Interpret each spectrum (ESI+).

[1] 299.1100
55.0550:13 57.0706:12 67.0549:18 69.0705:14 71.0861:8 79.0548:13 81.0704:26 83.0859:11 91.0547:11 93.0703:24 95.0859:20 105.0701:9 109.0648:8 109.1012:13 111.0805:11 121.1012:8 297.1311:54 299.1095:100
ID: Small ions: 121.1012 C9H13+, 109.1012 C8H13+, 105.0701 C8H9+, 95.0859 C7H11+, 93.0703 C7H9+, 91.0547 C7H7+, 83.0859 C6H11+, 81.0704 C6H9+, 79.0548 C6H7+, 71.0861 C5H11+, 69.0705 C5H9+, 67.0549 C5H7+, 57.0706 C4H9+, 55.0550 C4H7+. Formula: undetermined. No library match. RT = 153 s

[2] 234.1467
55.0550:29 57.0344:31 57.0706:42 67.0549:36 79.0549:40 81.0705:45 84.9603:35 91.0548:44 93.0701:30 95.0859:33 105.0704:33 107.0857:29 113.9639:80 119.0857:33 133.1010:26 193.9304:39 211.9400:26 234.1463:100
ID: Best ion formula, uncertain: C12H21NNaO2+. Another ion of the same compound would help confirm this. RT = 151 s.
Annotated peaks: 55.0550 C4H7+ | 57.0344 C3H5O+ | 57.0706 C4H9+ | 67.0549 C5H7+ | 79.0549 C6H7+ | 81.0705 C6H9+ | 91.0548 C7H7+ | 93.0701 C7H9+ | 95.0859 C7H11+ | 105.0704 C8H9+ | 107.0857 C8H11+ | 119.0857 C9H11+ | 133.1010 C10H13+ | 234.1463 C12H21NNaO2+ (precursor)

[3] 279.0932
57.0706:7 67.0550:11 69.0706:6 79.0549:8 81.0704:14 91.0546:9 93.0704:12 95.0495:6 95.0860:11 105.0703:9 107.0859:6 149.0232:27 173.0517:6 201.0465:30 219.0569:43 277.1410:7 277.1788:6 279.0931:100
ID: Best ion formula, uncertain: C18H16OP+. RT = 159 s

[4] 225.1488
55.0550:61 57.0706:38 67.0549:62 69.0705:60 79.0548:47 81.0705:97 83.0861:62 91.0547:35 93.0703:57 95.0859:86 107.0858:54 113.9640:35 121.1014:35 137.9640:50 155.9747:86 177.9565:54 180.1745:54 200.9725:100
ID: Best ion formula, uncertain: C13H21O3+. RT = 151 s.
Annotated peaks: 55.0550 C4H7+ | 57.0706 C4H9+ | 67.0549 C5H7+ | 69.0705 C5H9+ | 79.0548 C6H7+ | 81.0705 C6H9+ | 83.0861 C6H11+ | 91.0547 C7H7+ | 93.0703 C7H9+ | 95.0859 C7H11+ | 107.0858 C8H11+ | 121.1014 C9H13+

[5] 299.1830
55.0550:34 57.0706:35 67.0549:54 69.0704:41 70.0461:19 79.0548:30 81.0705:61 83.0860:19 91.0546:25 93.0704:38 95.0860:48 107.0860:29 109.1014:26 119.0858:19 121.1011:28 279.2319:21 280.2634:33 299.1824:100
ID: Best ion formula, uncertain: C14H28NaO5+. RT = 161 s.
Annotated peaks: 55.0550 C4H7+ | 57.0706 C4H9+ | 67.0549 C5H7+ | 69.0704 C5H9+ | 79.0548 C6H7+ | 81.0705 C6H9+ | 83.0860 C6H11+ | 91.0546 C7H7+ | 93.0704 C7H9+ | 95.0860 C7H11+ | 107.0860 C8H11+ | 109.1014 C8H13+ | 119.0858 C9H11+ | 121.1011 C9H13+ | 299.1824 C14H28NaO5+ (precursor)

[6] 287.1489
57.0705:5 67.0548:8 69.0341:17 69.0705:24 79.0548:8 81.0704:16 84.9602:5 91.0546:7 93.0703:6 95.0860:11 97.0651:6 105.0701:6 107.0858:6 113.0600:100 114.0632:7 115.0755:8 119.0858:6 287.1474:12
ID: Tentatively C=C(C)C(=O)OCCOCCOCCOC(=O)C(=C)C or a related isomer (C14H22O6, [M+H]+). RT = 154 s.
Annotated peaks: 57.0705 C4H9+ | 67.0548 C5H7+ | 69.0341 C4H5O+ | 69.0705 C5H9+ | 79.0548 C6H7+ | 81.0704 C6H9+ | 91.0546 C7H7+ | 93.0703 C7H9+ | 95.0860 C7H11+ | 97.0651 C6H9O+ | 105.0701 C8H9+ | 107.0858 C8H11+ | 113.0600 C6H9O2+ | 115.0755 C6H11O2+ | 119.0858 C9H11+ | 287.1474 C14H23O6+ (precursor)
Structure candidates for C14H22O6 [M+H]+, most likely first: C=C(C)C(=O)OCCOCCOCCOC(=O)C(=C)C 0.39 | none of these 0.61

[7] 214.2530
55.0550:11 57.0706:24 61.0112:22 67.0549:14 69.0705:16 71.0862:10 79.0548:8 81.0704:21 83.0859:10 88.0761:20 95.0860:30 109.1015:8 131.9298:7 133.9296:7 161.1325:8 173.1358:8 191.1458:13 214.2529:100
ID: Ion C14H32N+, likely [M+NH4]+ of C14H28; structure open. RT = 161 s

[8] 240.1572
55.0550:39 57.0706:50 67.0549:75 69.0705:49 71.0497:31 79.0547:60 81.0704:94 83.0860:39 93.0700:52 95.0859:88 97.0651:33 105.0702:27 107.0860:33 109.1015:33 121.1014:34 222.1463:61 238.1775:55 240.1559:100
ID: Precursor loses H2O to 222.1463. Small ions: 83.0860 C6H11+, 71.0497 C4H7O+, 69.0705 C5H9+, 57.0706 C4H9+, 55.0550 C4H7+. Tentative formulas, best first: C11H23NNaO3+, score 0.21. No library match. RT = 149 s

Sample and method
Organism or sample type: Mus musculus
Acquired on: Q Exactive
Method: C8 column, positive mode, Q Exactive
Material: heart slices
Latitude and longitude as deposited: 35.19 N, 97.44 W
Extract: methanol-water (1:1)
Title: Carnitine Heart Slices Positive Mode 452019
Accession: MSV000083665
